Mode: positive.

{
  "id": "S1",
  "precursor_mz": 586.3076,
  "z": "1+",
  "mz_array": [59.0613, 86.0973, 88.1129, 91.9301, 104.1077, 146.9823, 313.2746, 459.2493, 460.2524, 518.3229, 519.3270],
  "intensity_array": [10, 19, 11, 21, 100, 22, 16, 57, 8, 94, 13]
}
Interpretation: Fragments with one fitting formula: 104.1077 C5H14NO+, 88.1129 C5H14N+, 86.0973 C5H12N+, 59.0613 C2H7N2+. No formula scored well. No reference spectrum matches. It comes off at 4.0 min.

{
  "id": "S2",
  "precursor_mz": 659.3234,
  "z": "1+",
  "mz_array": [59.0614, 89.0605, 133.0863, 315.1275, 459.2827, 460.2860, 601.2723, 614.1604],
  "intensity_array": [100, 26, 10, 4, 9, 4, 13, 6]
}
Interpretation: Fragments with one fitting formula: 89.0605 C4H9O2+, 59.0614 C2H7N2+. No formula scored well. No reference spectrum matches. It comes off at 4.0 min.

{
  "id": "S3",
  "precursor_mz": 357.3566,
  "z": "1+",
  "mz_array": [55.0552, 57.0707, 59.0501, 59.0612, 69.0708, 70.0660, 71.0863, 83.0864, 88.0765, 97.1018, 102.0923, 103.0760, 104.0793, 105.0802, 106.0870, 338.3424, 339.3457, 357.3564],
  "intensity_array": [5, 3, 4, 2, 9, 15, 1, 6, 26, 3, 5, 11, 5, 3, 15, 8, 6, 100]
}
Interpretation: Mass differences fit H2O to 339.3457. Fragments with one fitting formula: 106.0870 C4H12NO2+, 97.1018 C7H13+, 88.0765 C4H10NO+, 83.0864 C6H11+, 71.0863 C5H11+, 70.0660 C4H8N+, 69.0708 C5H9+, 59.0612 C2H7N2+, 59.0501 C3H7O+, 57.0707 C4H9+, 55.0552 C4H7+. Candidate ion formulas, none certain: C20H45N4O+ (82% of fragment height). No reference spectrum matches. It comes off at 4.0 min.

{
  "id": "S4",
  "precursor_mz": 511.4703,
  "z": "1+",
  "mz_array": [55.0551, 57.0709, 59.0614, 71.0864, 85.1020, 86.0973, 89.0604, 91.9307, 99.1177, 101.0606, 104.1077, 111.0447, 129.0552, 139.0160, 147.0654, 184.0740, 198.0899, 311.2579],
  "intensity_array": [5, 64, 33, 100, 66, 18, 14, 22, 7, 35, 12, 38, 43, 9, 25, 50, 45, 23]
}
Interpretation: Fragments with one fitting formula: 104.1077 C5H14NO+, 99.1177 C7H15+, 89.0604 C4H9O2+, 86.0973 C5H12N+, 85.1020 C6H13+, 71.0864 C5H11+, 59.0614 C2H7N2+, 57.0709 C4H9+. No formula scored well. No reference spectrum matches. It comes off at 4.0 min.

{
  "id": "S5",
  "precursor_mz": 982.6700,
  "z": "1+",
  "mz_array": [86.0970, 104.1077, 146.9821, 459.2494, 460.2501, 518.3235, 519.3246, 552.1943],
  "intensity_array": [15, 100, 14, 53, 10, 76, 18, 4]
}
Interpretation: Fragments with one fitting formula: 104.1077 C5H14NO+, 86.0970 C5H12N+. No formula scored well. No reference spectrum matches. It comes off at 4.0 min.

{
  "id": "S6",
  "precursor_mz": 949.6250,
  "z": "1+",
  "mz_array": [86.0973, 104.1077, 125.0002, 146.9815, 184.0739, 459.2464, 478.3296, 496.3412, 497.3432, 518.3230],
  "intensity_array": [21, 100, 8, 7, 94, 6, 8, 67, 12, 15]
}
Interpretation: Fragments with one fitting formula: 104.1077 C5H14NO+, 86.0973 C5H12N+. No formula scored well. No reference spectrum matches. It comes off at 4.0 min.

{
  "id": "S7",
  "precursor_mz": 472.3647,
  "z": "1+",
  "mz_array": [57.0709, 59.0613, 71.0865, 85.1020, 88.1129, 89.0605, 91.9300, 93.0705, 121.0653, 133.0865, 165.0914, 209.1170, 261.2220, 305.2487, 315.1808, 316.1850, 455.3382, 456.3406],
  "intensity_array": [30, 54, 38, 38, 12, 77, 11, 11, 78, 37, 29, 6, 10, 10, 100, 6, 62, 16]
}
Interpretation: Ion C26H50NO6+, likely [M+NH4]+ of C26H46O6; structure open. Confidence 0.74. It comes off at 4.0 min.
Peak formulas, by exact mass: 57.0709 = C4H9+; 71.0865 = C5H11+; 85.1020 = C6H13+; 93.0705 = C7H9+; 121.0653 = C8H9O+; 165.0914 = C10H13O2+; 209.1170 = C12H17O3+; 315.1808 = C16H27O6+; 455.3382 = C26H47O6+ loss of NH3

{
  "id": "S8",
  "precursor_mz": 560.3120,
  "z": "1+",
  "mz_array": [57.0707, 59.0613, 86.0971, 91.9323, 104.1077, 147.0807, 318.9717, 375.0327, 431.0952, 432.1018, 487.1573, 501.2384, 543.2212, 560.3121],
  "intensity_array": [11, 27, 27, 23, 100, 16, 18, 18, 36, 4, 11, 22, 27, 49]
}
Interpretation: Ion C26H52KNO7P+, likely [M+K]+ of C26H52NO7P; structure open. Class: Glycerophospholipids. Confidence 0.93. It comes off at 4.0 min.
Peak formulas, by exact mass: 57.0707 = C4H9+; 86.0971 = C5H12N+; 104.1077 = C5H14NO+; 147.0807 = C10H11O+; 501.2384 = C23H43KO7P+ loss of C3H9N; 560.3121 = C26H52KNO7P+ precursor

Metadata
Species: Homo sapiens
Mass spectrometer: Q-Exactive
Preparation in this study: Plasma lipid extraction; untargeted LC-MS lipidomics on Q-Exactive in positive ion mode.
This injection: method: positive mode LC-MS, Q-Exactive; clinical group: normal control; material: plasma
Project: Systematic analyses of early-stage lung cancer by scRNA-seq and lipidomic reveals aberrant lipid metabolism as detection biomarkers
